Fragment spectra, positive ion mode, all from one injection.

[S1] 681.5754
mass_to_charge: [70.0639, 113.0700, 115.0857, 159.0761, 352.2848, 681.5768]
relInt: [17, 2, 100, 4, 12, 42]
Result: Tentatively CCCCCCCCCCCCCC(CC(=O)NC(CCCN)C(=O)O)OC(=O)CC(O)CCCCCCCC1CC1CCCCCC or a related isomer (C40H76N2O6, [M+H]+). Likely class: Carboxylic acids and derivatives. (p = 0.51). RT = 19.0 min.
Structure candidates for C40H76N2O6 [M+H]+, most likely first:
- CCCCCCCCCCCCCC(CC(=O)NC(CCCN)C(=O)O)OC(=O)C(O)CCCCCCCCC1CC1CCCCCC 30%
- CCCCCCCCCCCCCC(CC(=O)NC(CCCN)C(=O)O)OC(=O)CC(O)CCCCCCCC1CC1CCCCCC 24%
- other 46%
Fragment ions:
- m/z 70.0639 C4H8N+
- m/z 115.0857 C5H11N2O+
- m/z 159.0761 C6H11N2O3+
- m/z 352.2848 C21H38NO3+
- m/z 681.5768 C40H77N2O6+ precursor

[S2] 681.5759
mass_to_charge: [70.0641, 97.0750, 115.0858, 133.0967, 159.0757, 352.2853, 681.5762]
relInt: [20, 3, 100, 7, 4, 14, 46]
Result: Tentatively CCCCCCCCCCCCCC(CC(=O)NC(CCCN)C(=O)O)OC(=O)CC(O)CCCCCCCC1CC1CCCCCC or a related isomer (C40H76N2O6, [M+H]+). (p = 0.51). RT = 18.7 min.
Structure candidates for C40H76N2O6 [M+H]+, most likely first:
- CCCCCCCCCCCCCC(CC(=O)NC(CCCN)C(=O)O)OC(=O)C(O)CCCCCCCCC1CC1CCCCCC 30%
- CCCCCCCCCCCCCC(CC(=O)NC(CCCN)C(=O)O)OC(=O)CC(O)CCCCCCCC1CC1CCCCCC 24%
- other 46%
Fragment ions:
- m/z 70.0641 C4H8N+
- m/z 115.0858 C5H11N2O+
- m/z 133.0967 C5H13N2O2+
- m/z 159.0757 C6H11N2O3+
- m/z 352.2853 C21H38NO3+
- m/z 681.5762 C40H77N2O6+ precursor

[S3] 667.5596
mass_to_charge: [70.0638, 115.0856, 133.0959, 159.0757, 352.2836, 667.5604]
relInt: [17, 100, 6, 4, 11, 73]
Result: Ion formula probably C39H75N2O6+. (p = 0.67). RT = 17.9 min.
Fragment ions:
- m/z 70.0638 C4H8N+
- m/z 115.0856 C5H11N2O+
- m/z 133.0959 C5H13N2O2+
- m/z 352.2836 C21H38NO3+
- m/z 667.5604 C39H75N2O6+ precursor

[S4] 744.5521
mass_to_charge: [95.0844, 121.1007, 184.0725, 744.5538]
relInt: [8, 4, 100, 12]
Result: Likely formula C41H78NO8P ([M+H]+, ion C41H79NO8P+). Likely class: Glycerophospholipids. (p = 0.93). RT = 22.9 min.
Fragment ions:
- m/z 95.0844 C7H11+
- m/z 121.1007 C9H13+
- m/z 184.0725 C5H15NO4P+
- m/z 744.5538 C41H79NO8P+ precursor

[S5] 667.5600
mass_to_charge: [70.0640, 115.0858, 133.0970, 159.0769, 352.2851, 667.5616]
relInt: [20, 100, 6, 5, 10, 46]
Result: Ion formula probably C39H75N2O6+. Likely class: Carboxylic acids and derivatives. (p = 0.67). RT = 17.9 min.
Fragment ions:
- m/z 70.0640 C4H8N+
- m/z 115.0858 C5H11N2O+
- m/z 133.0970 C5H13N2O2+
- m/z 159.0769 C6H11N2O3+
- m/z 352.2851 C21H38NO3+
- m/z 667.5616 C39H75N2O6+ precursor

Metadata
Organism or sample type: Mus musculus
MS platform: impact II
Preparation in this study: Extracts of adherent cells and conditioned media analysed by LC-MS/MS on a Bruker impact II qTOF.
Strain: LA-4
Material: cells
Time: 0 h post exposure
Dataset: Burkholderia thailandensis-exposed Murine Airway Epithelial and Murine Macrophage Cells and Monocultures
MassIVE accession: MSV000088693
